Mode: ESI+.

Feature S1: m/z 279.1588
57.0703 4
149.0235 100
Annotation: [M+H]+ of C16H22O4; a weak lead is Dibutyl phthalate, CCCCOC(=O)c1ccccc1C(=O)OCCCC or something close to it. Class: Benzene and substituted derivatives. Confidence 0.68.
Annotated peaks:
149.0235 = C8H5O3+ (C8H18O lost)
57.0703 = C4H9+
Chance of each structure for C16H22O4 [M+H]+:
Dibutyl phthalate, CCCCOC(=O)c1ccccc1C(=O)OCCCC 0.41
Diisobutyl phthalate, CC(C)COC(=O)c1ccccc1C(=O)OCC(C)C 0.11
Octyl hydrogen phthalate, CCCCCCCCOC(=O)c1ccccc1C(=O)O 0.07
MEHP, CCCCC(CC)COC(=O)c1ccccc1C(=O)O 0.04
other 0.37

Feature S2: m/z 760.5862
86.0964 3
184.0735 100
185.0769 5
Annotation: Likely the lipid PC 34:1 (C42H82NO8P, [M+H]+). Confidence 0.89.
Annotated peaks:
184.0735 = C5H15NO4P+

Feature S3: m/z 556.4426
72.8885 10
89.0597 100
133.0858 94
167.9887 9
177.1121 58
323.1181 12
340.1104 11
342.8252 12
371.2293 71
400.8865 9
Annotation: [M+NH4]+ of C28H58O9; probably Octaethylene glycol monododecyl ether, CCCCCCCCCCCCOCCOCCOCCOCCOCCOCCOCCOCCO or a near isomer. Class: Organooxygen compounds. Confidence 0.74.
Annotated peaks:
371.2293 = C16H35O9+ (C12H27N lost)
177.1121 = C8H17O4+
133.0858 = C6H13O3+
89.0597 = C4H9O2+
Chance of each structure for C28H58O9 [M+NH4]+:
Octaethylene glycol monododecyl ether, CCCCCCCCCCCCOCCOCCOCCOCCOCCOCCOCCOCCO 0.74
other 0.26

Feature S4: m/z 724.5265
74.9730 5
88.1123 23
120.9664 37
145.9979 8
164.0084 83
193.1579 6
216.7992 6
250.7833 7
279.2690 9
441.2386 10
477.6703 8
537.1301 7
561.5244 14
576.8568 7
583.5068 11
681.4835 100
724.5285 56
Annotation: C39H76NNaO7P+; most likely C39H76NO7P as [M+Na]+. No structure assigned. This scan alone may not settle the call. Confidence 0.77.
Annotated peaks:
724.5285 = C39H76NNaO7P+ (precursor)
681.4835 = C37H71NaO7P+ (C2H5N lost)
583.5068 = C37H68NaO3+ (C2H8NO4P lost)
441.2386 = C21H39NaO6P+
279.2690 = C19H35O+
193.1579 = C13H21O+
164.0084 = C2H8NNaO4P+
145.9979 = C2H6NNaO3P+
88.1123 = C5H14N+

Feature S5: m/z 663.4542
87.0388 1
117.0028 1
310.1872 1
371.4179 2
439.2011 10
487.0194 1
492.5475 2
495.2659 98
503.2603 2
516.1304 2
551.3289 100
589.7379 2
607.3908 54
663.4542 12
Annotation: [M+H]+ of C42H63O4P, probably Tris(2,4-di-tert-butylphenyl)phosphate, CC(C)(C)c1ccc(OP(=O)(Oc2ccc(C(C)(C)C)cc2C(C)(C)C)Oc2ccc(C(C)(C)C)cc2C(C)(C)C)c(C(C)(C)C)c1. Class: Organic phosphoric acids and derivatives. Confidence 0.80.
Annotated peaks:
663.4542 = C42H64O4P+ (precursor)
607.3908 = C38H56O4P+ (C4H8 lost)
551.3289 = C34H48O4P+ (C8H16 lost)
495.2659 = C30H40O4P+ (C12H24 lost)
Chance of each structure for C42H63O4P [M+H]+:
Tris(2,4-di-tert-butylphenyl)phosphate, CC(C)(C)c1ccc(OP(=O)(Oc2ccc(C(C)(C)C)cc2C(C)(C)C)Oc2ccc(C(C)(C)C)cc2C(C)(C)C)c(C(C)(C)C)c1 0.80
tris(3,5-ditert-butylphenyl) phosphate, CC(C)(C)c1cc(OP(=O)(Oc2cc(C(C)(C)C)cc(C(C)(C)C)c2)Oc2cc(C(C)(C)C)cc(C(C)(C)C)c2)cc(C(C)(C)C)c1 0.04
other 0.16

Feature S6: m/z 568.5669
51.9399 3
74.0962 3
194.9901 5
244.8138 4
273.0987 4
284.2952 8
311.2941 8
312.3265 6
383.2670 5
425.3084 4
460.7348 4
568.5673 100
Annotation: C36H74NO3+; most likely C36H73NO3 as [M+H]+. No structure assigned.

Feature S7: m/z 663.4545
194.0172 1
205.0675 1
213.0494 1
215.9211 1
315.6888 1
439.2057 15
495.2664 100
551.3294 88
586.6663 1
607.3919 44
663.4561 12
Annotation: [M+H]+ of C42H63O4P, probably Tris(2,4-di-tert-butylphenyl)phosphate, CC(C)(C)c1ccc(OP(=O)(Oc2ccc(C(C)(C)C)cc2C(C)(C)C)Oc2ccc(C(C)(C)C)cc2C(C)(C)C)c(C(C)(C)C)c1. Class: Organic phosphoric acids and derivatives. Confidence 0.80.
Annotated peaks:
663.4561 = C42H64O4P+ (precursor)
607.3919 = C38H56O4P+ (C4H8 lost)
551.3294 = C34H48O4P+ (C8H16 lost)
495.2664 = C30H40O4P+ (C12H24 lost)
Chance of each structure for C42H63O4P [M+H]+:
Tris(2,4-di-tert-butylphenyl)phosphate, CC(C)(C)c1ccc(OP(=O)(Oc2ccc(C(C)(C)C)cc2C(C)(C)C)Oc2ccc(C(C)(C)C)cc2C(C)(C)C)c(C(C)(C)C)c1 0.80
tris(3,5-ditert-butylphenyl) phosphate, CC(C)(C)c1cc(OP(=O)(Oc2cc(C(C)(C)C)cc(C(C)(C)C)c2)Oc2cc(C(C)(C)C)cc(C(C)(C)C)c2)cc(C(C)(C)C)c1 0.04
other 0.16

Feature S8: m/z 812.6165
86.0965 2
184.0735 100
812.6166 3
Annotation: C46H87NO8P+; most likely C46H86NO8P as [M+H]+. No structure assigned. Confidence 0.89.
Annotated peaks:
812.6166 = C46H87NO8P+ (precursor)
184.0735 = C5H15NO4P+

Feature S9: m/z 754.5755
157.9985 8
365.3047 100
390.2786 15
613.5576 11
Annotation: Likely the lipid PE O-38:4 (C43H80NO7P, [M+H]+). Confidence 0.80.
Annotated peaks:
613.5576 = C41H73O3+ (C2H8NO4P lost)
365.3047 = C23H41O3+

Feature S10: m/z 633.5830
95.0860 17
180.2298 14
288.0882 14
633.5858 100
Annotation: Ion formula probably C41H77O4+.

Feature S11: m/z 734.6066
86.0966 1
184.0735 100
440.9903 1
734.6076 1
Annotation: Likely the lipid PC O-33:0 (C41H84NO7P, [M+H]+). Confidence 0.81.
Annotated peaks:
734.6076 = C41H85NO7P+ (precursor)
184.0735 = C5H15NO4P+

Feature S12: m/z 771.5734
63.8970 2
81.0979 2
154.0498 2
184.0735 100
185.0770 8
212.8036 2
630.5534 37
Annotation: Ion formula C43H81NO8P+; adduct and structure open. The selected precursor is its M+1 isotope peak. Confidence 0.97.

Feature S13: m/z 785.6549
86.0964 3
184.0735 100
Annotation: Likely the lipid SM 40:2;O2 (C45H89N2O6P, [M+H]+). Confidence 0.89.
Annotated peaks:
184.0735 = C5H15NO4P+

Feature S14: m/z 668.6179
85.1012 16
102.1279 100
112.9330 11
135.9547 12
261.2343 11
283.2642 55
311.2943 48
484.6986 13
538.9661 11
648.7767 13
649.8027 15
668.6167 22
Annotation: Ranked ion formulas (unconfirmed): C41H82NO5+ 0.50. Assuming C41H82NO5+: main product ions: 311.2943 C20H39O2+, 283.2642 C18H35O2+, 85.1012 C6H13+.

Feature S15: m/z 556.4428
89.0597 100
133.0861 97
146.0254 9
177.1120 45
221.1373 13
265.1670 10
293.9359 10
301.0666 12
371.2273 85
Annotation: [M+NH4]+ of C28H58O9; probably Octaethylene glycol monododecyl ether, CCCCCCCCCCCCOCCOCCOCCOCCOCCOCCOCCOCCO or a near isomer. Confidence 0.74.
Annotated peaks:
371.2273 = C16H35O9+ (C12H27N lost)
265.1670 = C15H23NO3+•
177.1120 = C8H17O4+
133.0861 = C6H13O3+
89.0597 = C4H9O2+
Chance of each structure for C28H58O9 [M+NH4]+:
Octaethylene glycol monododecyl ether, CCCCCCCCCCCCOCCOCCOCCOCCOCCOCCOCCOCCO 0.74
other 0.26

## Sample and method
Organism or sample type: Homo sapiens
Instrument: Thermo Q Exactive Orbitrap
Preparation in this study: Monophasic extraction from cell plates with butanol-methanol 1:1; reversed-phase Acquity CSH C18 (100 x 2.1 mm, 1.7 um) LC, Thermo Q Exactive Orbitrap, positive mode.
Strain: 22Rv1
Extract: butanol-methanol 1:1
Genotype: THEM6 knockout 1 (CRISPR)
Material: prostate cancer cells
Sample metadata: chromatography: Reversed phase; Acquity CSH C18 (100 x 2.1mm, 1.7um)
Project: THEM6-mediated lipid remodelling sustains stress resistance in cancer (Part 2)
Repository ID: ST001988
